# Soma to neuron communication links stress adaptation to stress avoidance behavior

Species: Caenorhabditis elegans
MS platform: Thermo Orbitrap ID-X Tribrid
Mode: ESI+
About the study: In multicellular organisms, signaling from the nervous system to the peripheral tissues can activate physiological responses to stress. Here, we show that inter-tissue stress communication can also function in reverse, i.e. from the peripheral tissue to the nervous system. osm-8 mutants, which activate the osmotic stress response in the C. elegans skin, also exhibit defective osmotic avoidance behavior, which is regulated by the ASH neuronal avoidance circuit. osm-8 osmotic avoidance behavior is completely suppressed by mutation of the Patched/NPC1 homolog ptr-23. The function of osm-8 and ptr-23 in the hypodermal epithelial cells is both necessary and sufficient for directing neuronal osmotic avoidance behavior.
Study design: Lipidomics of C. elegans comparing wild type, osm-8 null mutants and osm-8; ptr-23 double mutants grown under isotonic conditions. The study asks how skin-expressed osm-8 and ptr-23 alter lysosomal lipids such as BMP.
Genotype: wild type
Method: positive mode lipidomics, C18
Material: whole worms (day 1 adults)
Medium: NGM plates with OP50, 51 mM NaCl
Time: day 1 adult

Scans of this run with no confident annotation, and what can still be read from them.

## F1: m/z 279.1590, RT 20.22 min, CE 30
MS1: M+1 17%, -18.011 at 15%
strong (>30%): 149.0232 [C8H5O3+]
medium (5-30%): 50.8281 54.5876 61.4858 69.8703 110.3787 116.8911 118.2166 149.2350
ID: Ion formula C16H23O4+; adduct and structure open. A better scan would help confirm this. Estimated probability 0.98.
Possible structures for C16H22O4 [M+H]+ (probability): Dibutyl phthalate, CCCCOC(=O)c1ccccc1C(=O)OCCCC 0.23; Octyl hydrogen phthalate, CCCCCCCCOC(=O)c1ccccc1C(=O)O 0.05; Diisobutyl phthalate, CC(C)COC(=O)c1ccccc1C(=O)OCC(C)C 0.05; other 0.67

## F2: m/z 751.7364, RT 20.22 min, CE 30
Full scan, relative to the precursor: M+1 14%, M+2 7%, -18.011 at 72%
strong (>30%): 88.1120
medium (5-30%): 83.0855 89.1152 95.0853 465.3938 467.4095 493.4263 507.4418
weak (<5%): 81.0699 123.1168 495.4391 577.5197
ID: Tentative composition C48H96NO4+. What was isolated is the M+1 isotope of that ion. Estimated probability 0.82.

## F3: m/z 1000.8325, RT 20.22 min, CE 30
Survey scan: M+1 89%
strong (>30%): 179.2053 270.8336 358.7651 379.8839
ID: Tentative composition C65H110NO6+. Some main peaks are unassigned, so the spectrum may be mixed.

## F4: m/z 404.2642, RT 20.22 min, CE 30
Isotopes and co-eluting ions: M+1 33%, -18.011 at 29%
strong (>30%): 88.1119 [C5H14N+]
medium (5-30%): 102.1275 [C6H16N+] 120.9938 135.1052 162.9664 167.0835 261.1964 356.9804
ID: Tentative composition C20H38NO7+. A better scan would help confirm this. Estimated probability 0.86.

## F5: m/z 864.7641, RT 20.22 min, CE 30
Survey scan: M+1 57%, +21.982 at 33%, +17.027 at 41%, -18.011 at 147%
strong (>30%): 95.0854 [C7H11+] 109.1012 [C8H13+] 123.1170 [C9H15+] 197.0811 [C10H13O4+] 285.2214 [C20H29O+]
medium (5-30%): 97.1017 [C7H13+] 102.1277 121.1008 [C9H13+] 135.1169 [C10H15+] 145.1012 [C11H13+] 175.1476 [C13H19+] 198.0847 201.1635 [C15H21+] 254.8744 286.2248 325.2760 [C23H35N+•] 549.4924 561.4882 [C36H65O4+] 562.4936 [C36H66O4+•] 563.4959 577.5167 [C37H69O4+] 589.5182 [C38H69O4+]
ID: Tentative composition C53H102NO7+. A better scan would help confirm this. Estimated probability 0.73.

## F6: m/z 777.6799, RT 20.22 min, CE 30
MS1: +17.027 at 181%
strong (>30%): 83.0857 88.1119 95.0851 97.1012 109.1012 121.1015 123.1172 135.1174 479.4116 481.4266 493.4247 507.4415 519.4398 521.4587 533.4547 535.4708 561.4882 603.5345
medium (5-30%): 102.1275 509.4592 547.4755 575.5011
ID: Tentative composition C48H90NO6+. What was isolated is the M+1 isotope of that ion. Estimated probability 0.76.

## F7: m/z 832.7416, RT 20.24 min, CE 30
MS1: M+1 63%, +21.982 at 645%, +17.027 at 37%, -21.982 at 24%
strong (>30%): 93.0704 [C7H9+] 95.0856 [C7H11+] 96.0891 97.1013 [C7H13+] 109.1011 [C8H13+] 123.1169 [C9H15+] 135.1161 [C10H15+] 532.4414 533.4526 534.4623 [C34H62O4+•] 535.4639 536.4763 560.4769 561.4850 [C36H65O4+] 562.4952 [C36H66O4+•] 563.4954 572.4756 573.4803 600.5087 [C39H68O4+•] 601.5112
medium (5-30%): 121.1012 [C9H13+] 787.6220
ID: Tentative composition C52H98NO6+.

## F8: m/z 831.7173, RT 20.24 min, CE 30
strong (>30%): 95.0853 [C7H11+] 97.1009 [C7H13+] 109.1009 [C8H13+] 121.1013 [C9H13+] 135.1171 [C10H15+] 532.4410 533.4550 [C34H61O4+] 534.4600 536.4759 560.4769 561.4860 [C36H65O4+] 562.4884 571.4741 572.4760 600.5071
medium (5-30%): 93.0698 [C7H9+] 123.1170 [C9H15+] 508.4429 531.4384 [C34H59O4+] 535.4715 [C34H63O4+] 559.4703 [C36H63O4+] 599.5022 [C39H67O4+]
ID: Tentative composition C51H95N2O6+. Another ion of the same compound would help confirm this. Estimated probability 0.63.

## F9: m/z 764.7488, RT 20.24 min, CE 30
strong (>30%): 102.1274
medium (5-30%): 81.0699 [C6H9+] 83.0855 [C6H11+] 95.0853 [C7H11+] 109.1008 [C8H13+] 121.1013 [C9H13+] 135.1166 [C10H15+] 451.3781 479.4097 491.4064 507.4406 519.4375 535.4722 563.5039
weak (<5%): 97.1011 [C7H13+] 123.1171 [C9H15+]
ID: Tentative composition C49H98NO4+. Estimated probability 0.52. The spectrum may be mixed.

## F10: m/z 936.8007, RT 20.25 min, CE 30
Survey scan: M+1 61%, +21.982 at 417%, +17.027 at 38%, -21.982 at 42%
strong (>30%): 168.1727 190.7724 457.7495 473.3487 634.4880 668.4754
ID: Tentative composition C60H106NO6+. A better scan would help confirm this.

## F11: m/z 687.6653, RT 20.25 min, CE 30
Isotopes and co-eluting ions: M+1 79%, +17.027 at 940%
strong (>30%): 81.0696 [C6H9+] 83.0854 [C6H11+] 89.0593 95.0854 [C7H11+] 97.1011 [C7H13+] 109.1011 [C8H13+] 111.1165 [C8H15+] 123.1161 [C9H15+] 133.0864
medium (5-30%): 121.1376 125.1326 [C9H17+] 137.1316 [C10H17+] 263.2385 343.1655 612.0693
ID: Ion C46H87O3+, likely [M+H]+ of C46H86O3; structure open. Estimated probability 0.74.

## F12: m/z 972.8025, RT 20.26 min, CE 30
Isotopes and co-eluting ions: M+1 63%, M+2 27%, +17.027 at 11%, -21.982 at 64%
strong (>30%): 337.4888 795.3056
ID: Ion formula C63H106NO6+; adduct and structure open. A better scan would help confirm this. Some main peaks are unassigned, so the spectrum may be mixed.

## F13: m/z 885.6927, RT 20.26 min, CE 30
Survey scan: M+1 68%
strong (>30%): 885.6901 [C56H94NaO6+ precursor]
medium (5-30%): 583.4716 [C38H63O4+] 643.4688 [C41H64NaO4+]
weak (<5%): 97.1006 [C7H13+] 109.1010 [C8H13+] 121.1007 [C9H13+] 167.0165 296.8823 325.3477 356.0406 517.6306 561.4831 [C34H66NaO4+] 617.4453
ID: Ion C56H94NaO6+, likely [M+Na]+ of C56H94O6; structure open. Class: Glycerolipids. A better scan would help confirm this. Estimated probability 0.91.

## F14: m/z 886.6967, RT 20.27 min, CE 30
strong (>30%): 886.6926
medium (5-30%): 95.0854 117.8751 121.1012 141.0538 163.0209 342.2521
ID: Tentative composition C56H94NaO6+. The spectrum may be mixed.

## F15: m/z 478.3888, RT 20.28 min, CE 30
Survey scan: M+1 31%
strong (>30%): 88.1118 [C5H14N+]
ID: Ion formula C29H52NO4+; adduct and structure open. Estimated probability 0.97.

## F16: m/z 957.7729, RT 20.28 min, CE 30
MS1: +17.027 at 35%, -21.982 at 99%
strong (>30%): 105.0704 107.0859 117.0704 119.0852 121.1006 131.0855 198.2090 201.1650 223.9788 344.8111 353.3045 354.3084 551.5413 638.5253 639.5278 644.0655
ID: Ion formula C62H102NO6+; adduct and structure open. Class: Glycerolipids. What was isolated is the M+1 isotope of that ion. Estimated probability 0.98.

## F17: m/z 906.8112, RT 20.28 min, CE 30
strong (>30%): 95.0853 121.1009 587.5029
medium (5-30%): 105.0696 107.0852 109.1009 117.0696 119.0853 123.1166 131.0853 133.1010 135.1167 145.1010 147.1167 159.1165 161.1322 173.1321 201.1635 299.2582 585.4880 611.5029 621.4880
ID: Low-mass fragments fit 173.1321 C13H17+, 161.1322 C12H17+, 159.1165 C12H15+, 147.1167 C11H15+, 145.1010 C11H13+, 135.1167 C10H15+, 133.1010 C10H13+, 131.0853 C10H11+, 123.1166 C9H15+, 121.1009 C9H13+, 119.0853 C9H11+, 117.0696 C9H9+, 109.1009 C8H13+, 107.0852 C8H11+, 105.0696 C8H9+, 95.0853 C7H11+. No confident formula. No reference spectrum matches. The spectrum may be mixed.

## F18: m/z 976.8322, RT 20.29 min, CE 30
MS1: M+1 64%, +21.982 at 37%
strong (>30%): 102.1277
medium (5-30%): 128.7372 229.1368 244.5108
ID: Tentative composition C63H110NO6+. A better scan would help confirm this. Estimated probability 0.89.

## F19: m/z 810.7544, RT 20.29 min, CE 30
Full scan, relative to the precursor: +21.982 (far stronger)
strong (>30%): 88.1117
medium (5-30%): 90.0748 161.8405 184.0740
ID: Tentative composition C50H100NO6+. Estimated probability 0.81.

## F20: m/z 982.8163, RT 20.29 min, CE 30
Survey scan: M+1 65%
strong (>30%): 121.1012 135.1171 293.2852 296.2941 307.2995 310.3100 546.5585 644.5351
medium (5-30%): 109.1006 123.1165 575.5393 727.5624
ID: Low-mass fragments fit 123.1165 C9H15+, 121.1012 C9H13+, 109.1006 C8H13+. No confident formula. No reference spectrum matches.

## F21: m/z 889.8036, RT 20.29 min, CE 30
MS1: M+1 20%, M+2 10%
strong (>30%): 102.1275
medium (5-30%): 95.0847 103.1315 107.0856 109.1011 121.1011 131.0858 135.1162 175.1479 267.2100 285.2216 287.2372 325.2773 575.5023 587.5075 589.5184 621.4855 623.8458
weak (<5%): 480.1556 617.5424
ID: Ion formula C56H106NO6+; adduct and structure open. What was isolated is the M+1 isotope of that ion. Estimated probability 0.92.

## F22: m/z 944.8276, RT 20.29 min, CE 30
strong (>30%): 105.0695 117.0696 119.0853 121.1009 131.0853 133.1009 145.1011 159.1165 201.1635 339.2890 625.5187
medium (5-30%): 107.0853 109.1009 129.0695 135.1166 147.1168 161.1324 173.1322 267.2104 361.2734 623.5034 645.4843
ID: Low-mass fragments fit 173.1322 C13H17+, 161.1324 C12H17+, 159.1165 C12H15+, 147.1168 C11H15+, 145.1011 C11H13+, 135.1166 C10H15+, 133.1009 C10H13+, 131.0853 C10H11+, 129.0695 C10H9+, 121.1009 C9H13+, 119.0853 C9H11+, 117.0696 C9H9+, 109.1009 C8H13+, 107.0853 C8H11+, 105.0695 C8H9+. No confident formula. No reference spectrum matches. The spectrum may be mixed.
